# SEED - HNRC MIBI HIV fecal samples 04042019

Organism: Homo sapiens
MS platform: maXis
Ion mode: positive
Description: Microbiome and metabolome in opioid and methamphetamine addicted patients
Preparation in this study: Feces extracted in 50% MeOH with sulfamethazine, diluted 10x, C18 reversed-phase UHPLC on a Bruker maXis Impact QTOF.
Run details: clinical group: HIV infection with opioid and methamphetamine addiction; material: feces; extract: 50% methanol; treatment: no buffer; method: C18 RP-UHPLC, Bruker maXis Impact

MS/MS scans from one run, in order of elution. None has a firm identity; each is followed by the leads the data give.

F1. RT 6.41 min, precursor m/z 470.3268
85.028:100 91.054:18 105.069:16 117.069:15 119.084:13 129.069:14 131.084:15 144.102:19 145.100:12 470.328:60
Formula candidates: C29H44NO4+, score 0.72. Top candidate: [M+H]+ of C29H43NO4. Assuming C29H44NO4+: main product ions: 145.100 C11H13+, 144.102 C7H14NO2+, 131.084 C10H11+, 129.069 C10H9+, 119.084 C9H11+, 117.069 C9H9+, 105.069 C8H9+, 91.054 C7H7+, 85.028 C4H5O2+.

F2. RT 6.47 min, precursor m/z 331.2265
105.069:23[C8H9+] 123.043:26[C7H7O2+] 133.101:30[C10H13+] 175.111:27[C12H15O+] 193.121:100[C12H17O2+] 201.090:67[C13H13O2+] 217.121:23[C14H17O2+] 257.153:16 271.170:25 313.215:71[C21H29O2+ (loss of H2O)]
[M+H]+ of C21H30O3; a weak lead is 11-Hydroxy-THC, CCCCCc1cc(O)c2c(c1)OC(C)(C)C1CCC(CO)=CC21 or something close to it. (p = 0.68).
Candidates for C21H30O3 [M+H]+, with the chance of each: 11-Hydroxy-THC, CCCCCc1cc(O)c2c(c1)OC(C)(C)C1CCC(CO)=CC21 (0.36) | 7-Hydroxycannabidiol, C=C(C)C1CCC(CO)=CC1c1c(O)cc(CCCCC)cc1O (0.18) | 8-Hydroxy-delta-9-THC, CCCCCc1cc(O)c2c(c1)OC(C)(C)C1CC(O)C(C)=CC21 (0.11) | 6beta-hydroxycannabidiol, C=C(C)C1CC(O)C(C)=CC1c1c(O)cc(CCCCC)cc1O (0.09) | CCCCCc1cc(O)c2c(c1)OC(C)(C)C1CC=C(C)C(O)C21 (0.04) | something else (0.22)

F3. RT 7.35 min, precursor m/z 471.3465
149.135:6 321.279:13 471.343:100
Ion formula C30H47O4+; adduct and structure open. A better scan would help confirm this.

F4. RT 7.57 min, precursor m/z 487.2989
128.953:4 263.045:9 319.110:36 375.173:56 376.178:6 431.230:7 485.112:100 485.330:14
Ion formula probably C29H44O4P+. A better scan would help confirm this.

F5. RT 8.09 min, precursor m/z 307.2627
67.053:16[C5H7+] 79.053:20[C6H7+] 81.069:60[C6H9+] 95.085:100[C7H11+] 109.100:47[C8H13+] 119.085:17[C9H11+] 121.100:25[C9H13+] 131.084:22[C10H11+] 133.102:19 173.131:19
Ion C20H35O2+, likely [M+H]+ of C20H34O2; structure open. Class: Fatty Acyls. (p = 0.93)

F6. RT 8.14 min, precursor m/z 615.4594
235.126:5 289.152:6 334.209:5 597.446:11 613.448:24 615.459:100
Ion formula probably C36H64NaO6+.

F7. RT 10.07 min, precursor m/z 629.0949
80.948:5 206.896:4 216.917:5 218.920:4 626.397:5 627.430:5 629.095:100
Reads as inorganic or metal-containing ion. (p = 0.65)
